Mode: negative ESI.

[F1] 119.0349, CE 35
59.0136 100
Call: Ion formula C4H7O4-; adduct and structure open. Another ion of the same compound would help confirm this. (p = 0.97) The spectrum may be mixed. It comes off at 7.0 min.
Peak assignments: 59.0136 C2H3O2- loss of C2H4O2

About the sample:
Source: Homo sapiens
Instrument: Thermo Orbitrap Fusion Lumos Tribrid
Preparation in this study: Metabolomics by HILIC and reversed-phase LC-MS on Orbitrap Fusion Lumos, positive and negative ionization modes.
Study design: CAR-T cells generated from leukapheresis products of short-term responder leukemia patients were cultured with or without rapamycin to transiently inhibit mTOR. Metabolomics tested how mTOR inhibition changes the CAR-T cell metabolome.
Method: HILIC negative mode
Health: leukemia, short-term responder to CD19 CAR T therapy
Material: CAR-T cells
Treatment: rapamycin (mTOR inhibitor)
Study: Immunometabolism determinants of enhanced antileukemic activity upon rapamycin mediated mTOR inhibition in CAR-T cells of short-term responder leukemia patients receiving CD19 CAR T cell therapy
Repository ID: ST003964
